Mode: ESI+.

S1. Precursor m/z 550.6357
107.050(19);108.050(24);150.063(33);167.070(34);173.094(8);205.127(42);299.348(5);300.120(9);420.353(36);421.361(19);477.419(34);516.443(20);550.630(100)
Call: Tentative composition C38H80N+. This scan alone may not settle the call. Much of the strong signal is not assigned to this ion. tR 9.6 min.

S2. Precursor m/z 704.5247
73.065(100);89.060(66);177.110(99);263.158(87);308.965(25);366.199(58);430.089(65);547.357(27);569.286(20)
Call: Fragments with one fitting formula: 89.060 C4H9O2+, 73.065 C4H9O+. Commonly read as 89.060 (polyethylene glycol unit), though other structures fit. tR 9.7 min.

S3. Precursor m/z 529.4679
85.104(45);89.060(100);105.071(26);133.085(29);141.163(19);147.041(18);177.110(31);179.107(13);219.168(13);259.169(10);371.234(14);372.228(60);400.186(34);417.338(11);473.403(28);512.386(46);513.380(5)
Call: Fragments with one fitting formula: 141.163 C10H21+, 89.060 C4H9O2+. Commonly read as 89.060 (polyethylene glycol unit), though other structures fit. tR 9.8 min.

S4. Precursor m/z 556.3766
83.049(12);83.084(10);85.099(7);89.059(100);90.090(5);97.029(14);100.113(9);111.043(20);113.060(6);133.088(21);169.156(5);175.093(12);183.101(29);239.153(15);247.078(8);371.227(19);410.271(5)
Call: Fragments with one fitting formula: 113.060 C6H9O2+, 89.059 C4H9O2+, 83.049 C5H7O+. Commonly read as 89.059 (polyethylene glycol unit), though other structures fit. tR 9.8 min.

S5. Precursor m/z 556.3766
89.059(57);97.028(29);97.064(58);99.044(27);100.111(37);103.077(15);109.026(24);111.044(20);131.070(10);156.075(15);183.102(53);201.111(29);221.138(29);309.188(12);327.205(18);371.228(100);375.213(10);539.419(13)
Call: Fragments with one fitting formula: 100.111 C6H14N+, 89.059 C4H9O2+. Commonly read as 89.059 (polyethylene glycol unit), though other structures fit. tR 10.6 min.

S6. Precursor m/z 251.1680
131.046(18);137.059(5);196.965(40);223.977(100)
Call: Tentative composition C15H23O3+. May be an in-source fragment. Much of the strong signal is not assigned to this ion. tR 10.7 min.

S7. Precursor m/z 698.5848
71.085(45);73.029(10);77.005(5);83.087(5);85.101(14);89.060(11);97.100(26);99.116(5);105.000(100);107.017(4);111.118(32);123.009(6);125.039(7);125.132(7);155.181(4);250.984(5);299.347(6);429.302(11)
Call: Fragments with one fitting formula: 125.132 C9H17+, 111.118 C8H15+, 89.060 C4H9O2+, 85.101 C6H13+, 73.029 C3H5O2+, 71.085 C5H11+. tR 11.0 min.

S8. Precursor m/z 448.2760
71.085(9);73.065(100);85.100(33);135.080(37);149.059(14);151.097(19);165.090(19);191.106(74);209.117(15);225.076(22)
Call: Formula candidates: C22H42NO6S+ (100% of fragment height). The first would be C22H41NO6S as [M+H]+. If C22H42NO6S+: main product ions: 225.076 C11H13O5+, 209.117 C12H17O3+, 191.106 C12H15O2+, 165.090 C10H13O2+, 151.097 C6H15O4+, 149.059 C9H9O2+, 135.080 C9H11O+, 85.100 C6H13+, 73.065 C4H9O+, 71.085 C5H11+. tR 11.0 min.

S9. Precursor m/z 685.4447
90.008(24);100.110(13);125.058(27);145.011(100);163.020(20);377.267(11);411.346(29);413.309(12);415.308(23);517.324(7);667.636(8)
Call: Tentative composition C42H63NaO4P+. Another ion of the same compound would help confirm this. tR 11.1 min.

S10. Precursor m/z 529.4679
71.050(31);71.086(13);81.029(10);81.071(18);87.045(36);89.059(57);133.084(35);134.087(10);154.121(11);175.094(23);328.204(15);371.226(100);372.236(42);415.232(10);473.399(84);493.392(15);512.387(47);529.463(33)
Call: Neutral losses: C4H8 to 473.399. Fragments with one fitting formula: 89.059 C4H9O2+, 71.086 C5H11+, 71.050 C4H7O+. Commonly read as 89.059 (polyethylene glycol unit), though other structures fit. tR 11.3 min.

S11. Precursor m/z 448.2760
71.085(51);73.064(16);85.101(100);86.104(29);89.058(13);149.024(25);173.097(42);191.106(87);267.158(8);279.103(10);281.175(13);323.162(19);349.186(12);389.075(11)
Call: Fragments with one fitting formula: 85.101 C6H13+, 71.085 C5H11+. tR 11.4 min.

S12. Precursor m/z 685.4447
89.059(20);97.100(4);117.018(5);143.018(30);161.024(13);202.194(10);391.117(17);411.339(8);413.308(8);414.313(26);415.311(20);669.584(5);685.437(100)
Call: Tentative composition C42H63NaO4P+. Another ion of the same compound would help confirm this. tR 11.9 min.

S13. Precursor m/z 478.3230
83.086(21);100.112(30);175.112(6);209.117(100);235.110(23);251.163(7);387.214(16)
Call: Fragments with one fitting formula: 100.112 C6H14N+, 83.086 C6H11+. Formula candidates: C24H48NO6S+ (88% of fragment height). tR 12.7 min.

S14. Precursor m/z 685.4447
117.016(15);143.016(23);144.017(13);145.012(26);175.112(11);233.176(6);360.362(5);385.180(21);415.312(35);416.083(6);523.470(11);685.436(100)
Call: Tentative composition C42H63NaO4P+. Another ion of the same compound would help confirm this. tR 13.0 min.

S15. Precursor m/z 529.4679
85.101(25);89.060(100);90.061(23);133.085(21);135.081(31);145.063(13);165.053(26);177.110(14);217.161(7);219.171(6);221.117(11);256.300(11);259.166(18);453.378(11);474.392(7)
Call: Fragments with one fitting formula: 135.081 C9H11O+, 89.060 C4H9O2+, 85.101 C6H13+. Commonly read as 89.060 (polyethylene glycol unit), though other structures fit. tR 13.1 min.

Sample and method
Instrument: 6560 Q-TOF LC/MS
Study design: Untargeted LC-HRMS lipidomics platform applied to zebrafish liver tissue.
Preparation in this study: Lipid extraction of zebrafish liver; LC-MS/MS on an Agilent 6560 ion mobility Q-TOF, MS2 acquisition of pooled QC samples.
Run type: pooled QC
Project: Lipidomics of zebrafish liver tissues
